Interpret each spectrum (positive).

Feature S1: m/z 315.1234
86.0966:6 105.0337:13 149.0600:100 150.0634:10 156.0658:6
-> Fragments: 149.0600 C9H9O2+, 105.0337 C7H5O+. Tentatively Diethylene glycol dibenzoate, O=C(OCCOCCOC(=O)c1ccccc1)c1ccccc1 (C18H18O5, [M+H]+). Estimated probability 0.56. Eluted at 164 s.
Ranked candidates for C18H18O5 [M+H]+: Diethylene glycol dibenzoate, O=C(OCCOCCOC(=O)c1ccccc1)c1ccccc1 (0.56); not listed (0.44)

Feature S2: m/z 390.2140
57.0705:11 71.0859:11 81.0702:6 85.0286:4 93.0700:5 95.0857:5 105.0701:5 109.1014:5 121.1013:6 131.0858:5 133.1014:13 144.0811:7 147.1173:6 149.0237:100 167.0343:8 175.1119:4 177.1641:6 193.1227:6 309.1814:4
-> Low-mass fragments fit 133.1014 C10H13+, 71.0859 C5H11+, 57.0705 C4H9+. Eluted at 166 s.

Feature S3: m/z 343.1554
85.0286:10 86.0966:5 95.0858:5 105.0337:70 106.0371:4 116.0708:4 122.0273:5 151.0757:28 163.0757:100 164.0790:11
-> Peaks explained: 163.0757 C10H11O2+, 151.0757 C9H11O2+, 105.0337 C7H5O+, 85.0286 C4H5O2+. Tentatively Di(propylene glycol) dibenzoate, CC(COCC(C)OC(=O)c1ccccc1)OC(=O)c1ccccc1 (C20H22O5, [M+H]+). Likely class: Benzene and substituted derivatives. Estimated probability 0.57. Eluted at 166 s.
Ranked candidates for C20H22O5 [M+H]+: Di(propylene glycol) dibenzoate, CC(COCC(C)OC(=O)c1ccccc1)OC(=O)c1ccccc1 (0.57); 2-(2-benzoyloxypropoxy)propyl benzoate, CC(COC(=O)c1ccccc1)OCC(C)OC(=O)c1ccccc1 (0.11); 3-(3-benzoyloxypropoxy)propyl benzoate, O=C(OCCCOCCCOC(=O)c1ccccc1)c1ccccc1 (0.10); 2-(1-benzoyloxypropan-2-yloxy)propyl benzoate, CC(COC(=O)c1ccccc1)OC(C)COC(=O)c1ccccc1 (0.09); not listed (0.13)

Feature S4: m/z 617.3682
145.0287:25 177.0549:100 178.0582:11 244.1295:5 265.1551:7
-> Ion formula C31H49N6O7+; adduct and structure open. A better scan would help confirm this. Estimated probability 0.97. Eluted at 167 s.

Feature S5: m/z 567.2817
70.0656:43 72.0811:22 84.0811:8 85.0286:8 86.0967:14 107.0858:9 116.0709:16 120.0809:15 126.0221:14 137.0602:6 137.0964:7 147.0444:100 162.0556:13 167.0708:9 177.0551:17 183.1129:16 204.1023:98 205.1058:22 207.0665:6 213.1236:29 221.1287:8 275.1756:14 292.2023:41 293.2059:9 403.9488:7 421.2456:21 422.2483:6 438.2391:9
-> Low-mass fragments fit 116.0709 C5H10NO2+, 72.0811 C4H10N+, 70.0656 C4H8N+. Often a marker: 70.0656 (proline immonium); isomers are possible. Eluted at 167 s.

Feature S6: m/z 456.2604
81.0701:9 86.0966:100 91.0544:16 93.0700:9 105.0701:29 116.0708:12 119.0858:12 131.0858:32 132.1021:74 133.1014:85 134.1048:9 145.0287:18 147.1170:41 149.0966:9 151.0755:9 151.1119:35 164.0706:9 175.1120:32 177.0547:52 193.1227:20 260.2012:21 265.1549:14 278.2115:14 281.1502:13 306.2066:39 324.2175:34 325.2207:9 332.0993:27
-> Mass differences fit C5H8O4 to 324.2175. Assigned ions: 133.1014 C10H13+, 86.0966 C5H12N+. C23H38NO8+; most likely C23H37NO8 as [M+H]+. No structure assigned. Likely class: Carboxylic acids and derivatives. Estimated probability 0.79. Eluted at 168 s.
Ranked candidates for C23H37NO8 [M+H]+: CCC=CCC1C(=O)CCC1CC(=O)NC(C(=O)OC1OCC(O)C(O)C1O)C(C)CC (in silico) (0.15); not listed (0.85)

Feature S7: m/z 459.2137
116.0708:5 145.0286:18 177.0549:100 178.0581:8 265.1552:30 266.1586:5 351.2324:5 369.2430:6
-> Fragments: 265.1552 C14H21N2O3+, 177.0549 C10H9O3+. C24H31N2O7+; most likely C24H30N2O7 as [M+H]+. No structure assigned. Estimated probability 0.88. Eluted at 169 s.

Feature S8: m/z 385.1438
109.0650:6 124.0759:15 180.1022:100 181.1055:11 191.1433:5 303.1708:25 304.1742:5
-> Low-mass fragments fit 124.0759 C7H10NO+, 109.0650 C7H9O+. Tentative formulas, best first: C17H25N2O6S+ 0.15. Eluted at 171 s.

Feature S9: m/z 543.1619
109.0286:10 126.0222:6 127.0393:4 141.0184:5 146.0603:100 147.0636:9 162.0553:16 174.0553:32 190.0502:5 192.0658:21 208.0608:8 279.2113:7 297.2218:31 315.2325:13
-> Low-mass fragments fit 141.0184 C6H5O4+, 109.0286 C6H5O2+. Eluted at 173 s.

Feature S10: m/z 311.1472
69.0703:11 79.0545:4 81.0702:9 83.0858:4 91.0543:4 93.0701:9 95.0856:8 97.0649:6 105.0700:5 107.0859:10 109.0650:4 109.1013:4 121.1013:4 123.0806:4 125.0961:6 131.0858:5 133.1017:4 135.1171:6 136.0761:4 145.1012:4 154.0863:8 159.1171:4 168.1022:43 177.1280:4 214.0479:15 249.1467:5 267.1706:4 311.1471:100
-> Tentative composition C14H24NaO6+. A better scan would help confirm this. Estimated probability 0.78. Eluted at 173 s.

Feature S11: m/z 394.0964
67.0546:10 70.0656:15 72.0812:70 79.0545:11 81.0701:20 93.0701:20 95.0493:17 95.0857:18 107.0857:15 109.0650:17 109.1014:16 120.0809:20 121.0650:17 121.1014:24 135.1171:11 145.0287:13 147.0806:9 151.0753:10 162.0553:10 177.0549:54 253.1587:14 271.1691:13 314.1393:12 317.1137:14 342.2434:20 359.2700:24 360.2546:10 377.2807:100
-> Mass differences fit SO3 to 314.1393. Low-mass fragments fit 121.1014 C9H13+, 81.0701 C6H9+, 72.0812 C4H10N+. Eluted at 173 s.

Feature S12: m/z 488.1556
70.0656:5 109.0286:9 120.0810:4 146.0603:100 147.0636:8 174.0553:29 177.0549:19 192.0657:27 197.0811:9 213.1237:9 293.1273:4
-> Fragments: 174.0553 C10H8NO2+, 146.0603 C9H8NO+. C24H26NO10+; most likely C24H25NO10 as [M+H]+. No structure assigned. Estimated probability 0.87. Eluted at 174 s.

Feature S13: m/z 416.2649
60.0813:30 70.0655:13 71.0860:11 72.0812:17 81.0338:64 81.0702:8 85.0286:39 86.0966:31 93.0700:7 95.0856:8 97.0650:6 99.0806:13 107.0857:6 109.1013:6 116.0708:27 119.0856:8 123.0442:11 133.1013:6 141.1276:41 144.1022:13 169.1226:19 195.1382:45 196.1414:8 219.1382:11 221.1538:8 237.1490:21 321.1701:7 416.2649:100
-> C21H38NO7+; most likely C21H37NO7 as [M+H]+. No structure assigned. Estimated probability 0.72. Eluted at 174 s.

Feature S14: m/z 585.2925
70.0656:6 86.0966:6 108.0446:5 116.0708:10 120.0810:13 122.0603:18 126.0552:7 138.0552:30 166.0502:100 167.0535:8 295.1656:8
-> Tentative composition C30H41N4O8+. Another ion of the same compound would help confirm this. Estimated probability 0.76. Eluted at 175 s.

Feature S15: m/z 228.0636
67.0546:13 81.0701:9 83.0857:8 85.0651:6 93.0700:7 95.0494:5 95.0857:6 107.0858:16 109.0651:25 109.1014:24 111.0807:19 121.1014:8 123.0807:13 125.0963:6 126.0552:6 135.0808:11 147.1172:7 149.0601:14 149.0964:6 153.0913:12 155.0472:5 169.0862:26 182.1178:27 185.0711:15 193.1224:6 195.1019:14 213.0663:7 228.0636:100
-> Ion formula C11H11NNaO3+; adduct and structure open. Another ion of the same compound would help confirm this. Eluted at 176 s.

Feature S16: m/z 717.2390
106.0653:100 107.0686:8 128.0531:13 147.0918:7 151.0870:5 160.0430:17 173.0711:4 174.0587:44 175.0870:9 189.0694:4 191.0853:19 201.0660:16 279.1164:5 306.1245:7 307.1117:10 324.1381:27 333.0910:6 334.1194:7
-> Peaks explained: 174.0587 C7H12NO2S+, 160.0430 C6H10NO2S+, 106.0653 C7H8N+. Tentatively CC1(C)SC(CN(C(=O)O)C(=O)C(NC(=O)C(NC(=O)C(N)c2ccccc2)C2NC(C(=O)O)C(C)(C)S2)c2ccccc2)NC1C(=O)O or a related isomer (C32H40N6O9S2, [M+H]+). Estimated probability 0.51. Eluted at 176 s.
Ranked candidates for C32H40N6O9S2 [M+H]+: CC1(C)SC(CN(C(=O)O)C(=O)C(NC(=O)C(NC(=O)C(N)c2ccccc2)C2NC(C(=O)O)C(C)(C)S2)c2ccccc2)NC1C(=O)O (0.40); CC1(C)SC(C(NC(=O)C(NC(=O)C(NC(=O)C(N)c2ccccc2)C2NC(C(=O)O)C(C)(C)S2)c2ccccc2)C(=O)O)NC1C(=O)O (0.16); not listed (0.44)

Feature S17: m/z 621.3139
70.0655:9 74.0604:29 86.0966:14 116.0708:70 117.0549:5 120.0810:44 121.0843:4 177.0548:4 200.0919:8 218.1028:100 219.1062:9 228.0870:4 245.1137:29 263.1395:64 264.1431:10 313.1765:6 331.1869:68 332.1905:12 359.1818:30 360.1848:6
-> C30H45N4O10+; most likely C30H44N4O10 as [M+H]+. No structure assigned. Estimated probability 0.82. Eluted at 177 s.

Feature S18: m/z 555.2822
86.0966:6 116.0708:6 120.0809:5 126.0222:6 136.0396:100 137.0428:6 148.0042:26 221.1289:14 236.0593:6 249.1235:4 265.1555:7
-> Low-mass fragments fit 120.0809 C8H10N+, 116.0708 C5H10NO2+, 86.0966 C5H12N+. Eluted at 177 s.

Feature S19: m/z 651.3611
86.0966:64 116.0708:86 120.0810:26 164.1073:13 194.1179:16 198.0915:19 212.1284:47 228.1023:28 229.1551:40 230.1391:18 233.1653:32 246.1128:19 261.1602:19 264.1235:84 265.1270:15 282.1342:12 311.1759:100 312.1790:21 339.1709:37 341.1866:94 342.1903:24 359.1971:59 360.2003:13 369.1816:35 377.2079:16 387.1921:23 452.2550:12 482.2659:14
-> Fragment formulas: 341.1866 C20H25N2O3+, 311.1759 C19H23N2O2+, 264.1235 C14H18NO4+, 116.0708 C5H10NO2+. Tentative composition C32H51N4O10+. Estimated probability 0.64. Eluted at 178 s.

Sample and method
Source: Mus musculus
Acquired on: Q Exactive
Study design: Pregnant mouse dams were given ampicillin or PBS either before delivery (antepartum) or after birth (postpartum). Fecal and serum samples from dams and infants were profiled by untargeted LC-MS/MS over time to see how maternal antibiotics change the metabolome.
Material: feces
Method: C18 positive mode DDA Q Exactive
Title: Maternal Infant Mouse Antibiotics
Accession: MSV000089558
